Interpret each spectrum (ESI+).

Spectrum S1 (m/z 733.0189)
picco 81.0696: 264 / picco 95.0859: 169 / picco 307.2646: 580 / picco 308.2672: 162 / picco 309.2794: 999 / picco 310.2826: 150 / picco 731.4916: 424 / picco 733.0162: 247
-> By mass alone: 95.0859 C7H11+, 81.0696 C6H9+. tR 25.3 min.

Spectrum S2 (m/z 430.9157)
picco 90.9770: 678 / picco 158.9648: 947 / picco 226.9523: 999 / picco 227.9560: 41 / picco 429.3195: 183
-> Reads as inorganic or metal-containing ion. A better scan would help confirm this. tR 22.5 min.

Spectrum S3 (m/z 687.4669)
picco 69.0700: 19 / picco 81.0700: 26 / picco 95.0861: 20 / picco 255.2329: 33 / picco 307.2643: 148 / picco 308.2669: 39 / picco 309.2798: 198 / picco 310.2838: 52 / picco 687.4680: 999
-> By mass alone: 95.0861 C7H11+, 81.0700 C6H9+, 69.0700 C5H9+. tR 25.0 min.

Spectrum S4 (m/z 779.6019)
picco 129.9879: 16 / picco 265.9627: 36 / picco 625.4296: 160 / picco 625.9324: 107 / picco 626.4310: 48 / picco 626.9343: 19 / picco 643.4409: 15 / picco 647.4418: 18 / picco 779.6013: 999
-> Tentative composition C44H84NaO9+. A better scan would help confirm this. tR 24.7 min.

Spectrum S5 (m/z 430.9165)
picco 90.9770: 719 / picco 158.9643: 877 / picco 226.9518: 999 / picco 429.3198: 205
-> Reads as inorganic or metal-containing ion. A better scan would help confirm this. tR 23.0 min.

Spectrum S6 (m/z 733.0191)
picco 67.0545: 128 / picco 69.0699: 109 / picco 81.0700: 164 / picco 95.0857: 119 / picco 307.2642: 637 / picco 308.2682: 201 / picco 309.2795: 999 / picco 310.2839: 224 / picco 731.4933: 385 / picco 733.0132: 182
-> By mass alone: 95.0857 C7H11+, 81.0700 C6H9+, 69.0699 C5H9+, 67.0545 C5H7+. tR 25.3 min.

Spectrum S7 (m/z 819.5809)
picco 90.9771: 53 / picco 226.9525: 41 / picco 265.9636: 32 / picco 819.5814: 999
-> Tentative composition C42H84NaO13+. This ion alone may not settle the call. tR 22.5 min.

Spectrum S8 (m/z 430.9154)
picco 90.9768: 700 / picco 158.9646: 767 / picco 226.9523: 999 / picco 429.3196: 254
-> Reads as inorganic or metal-containing ion. tR 21.9 min.

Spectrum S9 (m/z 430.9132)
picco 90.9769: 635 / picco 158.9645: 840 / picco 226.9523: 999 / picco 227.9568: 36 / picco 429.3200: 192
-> Reads as inorganic or metal-containing ion. tR 23.3 min.

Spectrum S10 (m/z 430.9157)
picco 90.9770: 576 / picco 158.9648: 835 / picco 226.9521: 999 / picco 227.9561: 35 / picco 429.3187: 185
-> Reads as inorganic or metal-containing ion. tR 23.1 min.

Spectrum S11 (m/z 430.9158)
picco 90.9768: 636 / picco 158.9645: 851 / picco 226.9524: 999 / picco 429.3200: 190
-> Reads as inorganic or metal-containing ion. A better scan would help confirm this. tR 23.1 min.

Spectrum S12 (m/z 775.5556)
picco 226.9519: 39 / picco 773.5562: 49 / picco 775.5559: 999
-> Tentative composition C40H80NaO12+. This ion alone may not settle the call. tR 22.4 min.

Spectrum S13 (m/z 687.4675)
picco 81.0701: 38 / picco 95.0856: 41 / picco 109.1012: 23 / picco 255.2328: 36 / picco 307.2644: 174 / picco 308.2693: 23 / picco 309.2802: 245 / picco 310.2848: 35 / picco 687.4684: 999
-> By mass alone: 109.1012 C8H13+, 95.0856 C7H11+, 81.0701 C6H9+. tR 25.0 min.

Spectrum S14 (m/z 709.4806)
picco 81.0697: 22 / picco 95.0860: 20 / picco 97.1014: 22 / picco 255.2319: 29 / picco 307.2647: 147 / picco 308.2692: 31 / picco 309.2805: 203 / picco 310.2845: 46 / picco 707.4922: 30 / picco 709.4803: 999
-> By mass alone: 97.1014 C7H13+, 95.0860 C7H11+, 81.0697 C6H9+. tR 25.2 min.

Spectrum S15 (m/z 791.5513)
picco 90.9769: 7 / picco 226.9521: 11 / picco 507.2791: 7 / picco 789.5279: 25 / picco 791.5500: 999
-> Tentative composition C40H80NaO13+. This ion alone may not settle the call. tR 21.2 min.

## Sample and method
Organisms in the study include: Alphaproteobacteria, Gammaproteobacteria, Epsilonproteobacteria, Rubrobacteridae
Mass spectrometer: maXis
Method: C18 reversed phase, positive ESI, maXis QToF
Extract: acetone extract of biomass
Material: bacterial cells
Title: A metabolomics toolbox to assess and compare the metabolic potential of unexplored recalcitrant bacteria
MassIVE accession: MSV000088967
